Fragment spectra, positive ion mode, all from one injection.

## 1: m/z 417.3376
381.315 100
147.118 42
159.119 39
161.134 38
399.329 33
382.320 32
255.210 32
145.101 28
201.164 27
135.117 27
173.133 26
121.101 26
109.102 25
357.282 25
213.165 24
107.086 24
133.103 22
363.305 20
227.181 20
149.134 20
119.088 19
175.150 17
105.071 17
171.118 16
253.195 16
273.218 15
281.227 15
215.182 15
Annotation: Ion formula C27H45O3+; adduct and structure open. Class: Steroids and steroid derivatives. (p = 1.00). It comes off at 353 s.
Assigned peaks: 399.329 = C27H43O2+ loss of H2O; 363.305 = C27H39+ loss of 3 H2O; 357.282 = C24H37O2+ loss of C3H8O; 227.181 = C17H23+; 215.182 = C16H23+; 213.165 = C16H21+; 201.164 = C15H21+; 175.150 = C13H19+; 173.133 = C13H17+; 171.118 = C13H15+; 161.134 = C12H17+; 149.134 = C11H17+; 147.118 = C11H15+; 145.101 = C11H13+; 135.117 = C10H15+; 133.103 = C10H13+; 121.101 = C9H13+; 109.102 = C8H13+; 107.086 = C8H11+; 105.071 = C8H9+

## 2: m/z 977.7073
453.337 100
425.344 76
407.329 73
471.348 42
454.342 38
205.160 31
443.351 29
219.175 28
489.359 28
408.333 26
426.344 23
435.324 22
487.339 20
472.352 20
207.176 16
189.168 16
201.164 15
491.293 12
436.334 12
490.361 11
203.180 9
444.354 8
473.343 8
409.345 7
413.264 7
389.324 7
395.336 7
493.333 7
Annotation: Ion formula probably C60H97O10+. Another ion of the same compound would help confirm this. (p = 0.77). It comes off at 359 s.
Assigned peaks: 493.333 = C32H45O4+; 489.359 = C30H49O5+; 487.339 = C37H43+; 473.343 = C33H45O2+; 471.348 = C30H47O4+; 453.337 = C30H45O3+; 436.334 = C30H44O2+•; 425.344 = C29H45O2+; 389.324 = C29H41+; 219.175 = C15H23O+; 207.176 = C14H23O+; 205.160 = C14H21O+; 203.180 = C15H23+; 201.164 = C15H21+

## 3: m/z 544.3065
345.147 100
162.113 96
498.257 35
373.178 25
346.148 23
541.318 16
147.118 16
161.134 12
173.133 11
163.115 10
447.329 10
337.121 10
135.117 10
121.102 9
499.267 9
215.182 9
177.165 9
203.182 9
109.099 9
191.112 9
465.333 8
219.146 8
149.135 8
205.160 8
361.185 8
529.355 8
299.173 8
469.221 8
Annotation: Low-mass fragments fit 173.133 C13H17+, 161.134 C12H17+, 147.118 C11H15+, 121.102 C9H13+. It comes off at 361 s.

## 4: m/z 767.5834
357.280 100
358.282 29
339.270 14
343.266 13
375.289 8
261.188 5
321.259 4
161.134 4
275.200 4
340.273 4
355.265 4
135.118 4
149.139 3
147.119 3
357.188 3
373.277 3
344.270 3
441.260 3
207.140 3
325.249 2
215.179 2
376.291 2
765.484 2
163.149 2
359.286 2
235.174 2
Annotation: Tentatively CC(CCC(=O)OC1CCC2(C)C(CCC3C2CC(O)C2(C)C(C(C)CCC(=O)O)CCC32)C1)C1CCC2C3CCC4CC(O)CCC4(C)C3CC(O)C12C or a related isomer (C48H78O7, [M+H]+). Class: Steroids and steroid derivatives. (p = 0.52). It comes off at 369 s.
Candidates for C48H78O7 [M+H]+, with the chance of each: CC(CCC(=O)OC1CCC2(C)C(C1)CC(O)C1C2CCC2(C)C(C(C)CCC(=O)O)CCC12)C1CCC2C3C(O)CC4CC(O)CCC4(C)C3CCC12C, p=12%; CC(CCC(=O)OC1CCC2(C)C(CCC3C2CC(O)C2(C)C(C(C)CCC(=O)O)CCC32)C1)C1CCC2C3CCC4CC(O)CCC4(C)C3CC(O)C12C, p=8%; CC(CCC(=O)O)C1CCC2C3C(O)CC4CC(OC(=O)CCC(C)C5CCC6C7CCC8CC(O)CCC8(C)C7CC(O)C56C)CCC4(C)C3CCC12C, p=3%; CC(CCC(=O)OC1CCC2(C)C(C1)CC(O)C1C2CCC2(C)C(C(C)CCC(=O)O)CCC12)C1CCC2C3CC(O)C4CC(O)CCC4(C)C3CCC12C, p=3%; CC(CCC(=O)OC1CC2CC(O)CCC2(C)C2CCC3(C)C(C(C)CCC(=O)O)CCC3C12)C1CCC2C3C(O)CC4CC(O)CCC4(C)C3CCC12C, p=3%; not listed, p=71%
Assigned peaks: 357.280 = C24H37O2+; 343.266 = C23H35O2+; 339.270 = C24H35O+; 321.259 = C24H33+; 261.188 = C17H25O2+; 161.134 = C12H17+

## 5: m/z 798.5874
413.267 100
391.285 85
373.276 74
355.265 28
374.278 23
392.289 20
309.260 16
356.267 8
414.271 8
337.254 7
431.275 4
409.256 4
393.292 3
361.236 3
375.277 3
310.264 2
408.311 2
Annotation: Ion formula probably C48H80NO8+. Class: Steroids and steroid derivatives. Another ion of the same compound would help confirm this. (p = 0.88). It comes off at 372 s.
Assigned peaks: 391.285 = C24H39O4+; 373.276 = C24H37O3+; 355.265 = C24H35O2+; 337.254 = C24H33O+; 309.260 = C23H33+

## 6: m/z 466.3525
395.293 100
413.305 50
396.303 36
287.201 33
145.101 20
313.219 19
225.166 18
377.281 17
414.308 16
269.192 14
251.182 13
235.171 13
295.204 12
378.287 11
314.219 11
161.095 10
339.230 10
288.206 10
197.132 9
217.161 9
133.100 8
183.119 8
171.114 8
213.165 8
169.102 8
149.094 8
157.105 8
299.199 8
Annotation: Low-mass fragments fit 169.102 C13H13+. It comes off at 377 s.

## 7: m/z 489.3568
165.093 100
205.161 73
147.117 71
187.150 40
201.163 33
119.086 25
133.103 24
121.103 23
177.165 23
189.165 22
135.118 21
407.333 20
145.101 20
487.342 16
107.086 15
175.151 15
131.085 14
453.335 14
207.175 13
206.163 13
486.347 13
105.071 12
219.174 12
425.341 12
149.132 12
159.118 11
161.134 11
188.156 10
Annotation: Likely euscaphic acid, CC1CCC2(C(=O)O)CCC3(C)C(=CCC4C5(C)CC(O)C(O)C(C)(C)C5CCC43C)C2C1(C)O or a close isomer (C30H48O5, [M+H]+). (p = 0.89). It comes off at 379 s.
Candidates for C30H48O5 [M+H]+, with the chance of each: euscaphic acid, CC1CCC2(C(=O)O)CCC3(C)C(=CCC4C5(C)CC(O)C(O)C(C)(C)C5CCC43C)C2C1(C)O, p=47%; arjunic acid, CC1(C)CCC2(C(=O)O)CCC3(C)C(=CCC4C5(C)CC(O)C(O)C(C)(C)C5CCC43C)C2C1O, p=7%; CC(C(=O)O)C1(O)CCC2C3=CCC4C5(C)CC(O)C(O)C(C)(C)C5CCC4(C)C3(C)CCC21C, p=4%; CC1(C)CCC2(C(=O)O)CCC3(C)C(=CCC4C5(C)CC(O)C(O)C(C)(C)C5CCC43C)C2(O)C1, p=4%; not listed, p=38%
Assigned peaks: 407.333 = C29H43O+ loss of CH6O4; 207.175 = C14H23O+; 205.161 = C14H21O+; 189.165 = C14H21+; 187.150 = C14H19+; 177.165 = C13H21+; 165.093 = C10H13O2+; 161.134 = C12H17+; 159.118 = C12H15+; 149.132 = C11H17+; 147.117 = C11H15+; 135.118 = C10H15+; 133.103 = C10H13+; 131.085 = C10H11+; 121.103 = C9H13+; 119.086 = C9H11+; 107.086 = C8H11+; 105.071 = C8H9+

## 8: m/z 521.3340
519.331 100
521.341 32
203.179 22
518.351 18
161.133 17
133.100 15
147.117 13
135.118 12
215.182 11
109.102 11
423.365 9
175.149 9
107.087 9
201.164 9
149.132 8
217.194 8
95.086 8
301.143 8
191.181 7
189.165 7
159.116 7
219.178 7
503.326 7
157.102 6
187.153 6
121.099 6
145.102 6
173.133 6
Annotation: Low-mass fragments fit 173.133 C13H17+, 161.133 C12H17+, 157.102 C12H13+, 145.102 C11H13+, 135.118 C10H15+, 109.102 C8H13+, 95.086 C7H11+. It comes off at 383 s.

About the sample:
Source given for the study: food metagenome
MS platform: maXis
Preparation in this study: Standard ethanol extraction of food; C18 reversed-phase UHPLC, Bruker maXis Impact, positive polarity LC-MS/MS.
Material: food
Extract: ethanol
Method: C18 RP-UHPLC, positive polarity, maXis Impact
Project: GFOP - Food - Plate9 complex
